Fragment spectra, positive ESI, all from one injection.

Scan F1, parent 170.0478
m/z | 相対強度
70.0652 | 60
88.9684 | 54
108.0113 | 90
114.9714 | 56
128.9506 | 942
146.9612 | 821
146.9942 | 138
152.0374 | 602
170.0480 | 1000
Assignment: The ion is C4H12NO4S+. Eluted at 2.5 min.

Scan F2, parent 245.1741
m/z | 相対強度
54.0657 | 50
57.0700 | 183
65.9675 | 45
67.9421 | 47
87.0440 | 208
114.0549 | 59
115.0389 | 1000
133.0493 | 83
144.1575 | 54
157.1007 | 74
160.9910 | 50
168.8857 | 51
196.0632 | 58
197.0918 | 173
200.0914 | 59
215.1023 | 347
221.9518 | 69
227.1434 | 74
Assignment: Best ion formula, uncertain: C13H25O4+. Confidence 0.64. Eluted at 2.5 min.
Fragment ions: 157.1007 = C12H13+ (loss of CH12O4); 133.0493 = C5H9O4+; 115.0389 = C5H7O3+; 87.0440 = C4H7O2+; 57.0700 = C4H9+

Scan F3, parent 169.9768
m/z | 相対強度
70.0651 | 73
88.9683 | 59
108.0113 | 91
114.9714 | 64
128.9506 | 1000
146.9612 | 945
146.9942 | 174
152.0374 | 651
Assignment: Probably not a sample metabolite as such: iron adduct ion, FeC4H6N2O2+. Confidence 0.96. Eluted at 2.5 min.

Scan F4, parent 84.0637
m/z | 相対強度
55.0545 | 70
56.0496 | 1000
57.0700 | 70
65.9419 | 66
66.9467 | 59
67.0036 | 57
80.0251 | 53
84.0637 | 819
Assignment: C4H7N2+; most likely C4H6N2 as [M+H]+. No structure assigned. The selected precursor is its M+1 isotope peak. Confidence 0.88. Eluted at 2.5 min.

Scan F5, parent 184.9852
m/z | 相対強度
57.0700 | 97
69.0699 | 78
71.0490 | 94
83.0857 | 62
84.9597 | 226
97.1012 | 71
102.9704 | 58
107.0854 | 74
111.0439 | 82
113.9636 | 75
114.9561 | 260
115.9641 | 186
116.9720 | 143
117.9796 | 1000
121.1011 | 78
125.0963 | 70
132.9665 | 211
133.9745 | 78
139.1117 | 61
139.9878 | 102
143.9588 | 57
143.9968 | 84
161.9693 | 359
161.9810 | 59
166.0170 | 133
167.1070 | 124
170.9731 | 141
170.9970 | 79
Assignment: Reads as inorganic or metal-containing ion. A better scan would help confirm this. Confidence 0.78. Eluted at 2.5 min.

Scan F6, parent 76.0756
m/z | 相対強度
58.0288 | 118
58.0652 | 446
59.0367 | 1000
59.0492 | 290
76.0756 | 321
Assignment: C3H10NO+; most likely C3H9NO as [M+H]+. No structure assigned. Eluted at 2.5 min.

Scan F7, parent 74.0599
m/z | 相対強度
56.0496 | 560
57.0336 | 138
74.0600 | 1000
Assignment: Best ion formula, uncertain: C3H8NO+. Possibly formed in the source. Confidence 0.89. Eluted at 2.5 min.
Fragment ions: 74.0600 = C3H8NO+ precursor; 57.0336 = C3H5O+ (loss of NH3); 56.0496 = C3H6N+ (loss of H2O)

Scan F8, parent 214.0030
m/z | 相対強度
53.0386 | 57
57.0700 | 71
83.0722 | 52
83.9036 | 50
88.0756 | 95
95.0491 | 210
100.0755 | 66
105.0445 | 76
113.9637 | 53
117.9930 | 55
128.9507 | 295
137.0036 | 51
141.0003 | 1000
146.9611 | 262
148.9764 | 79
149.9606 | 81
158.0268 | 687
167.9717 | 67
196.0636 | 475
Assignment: Low-mass fragments fit 105.0445 C6H5N2+, 53.0386 C4H5+. Eluted at 2.5 min.

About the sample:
Mass spectrometer: Q Exactive HF
Study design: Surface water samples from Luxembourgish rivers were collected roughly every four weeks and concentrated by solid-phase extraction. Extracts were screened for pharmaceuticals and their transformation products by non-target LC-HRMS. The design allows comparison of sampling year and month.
Setting: river, Luxembourg monitoring
Material: river surface water
Extract: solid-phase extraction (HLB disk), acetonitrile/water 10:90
Method: LC-HRMS Q Exactive HF, positive mode
Dataset: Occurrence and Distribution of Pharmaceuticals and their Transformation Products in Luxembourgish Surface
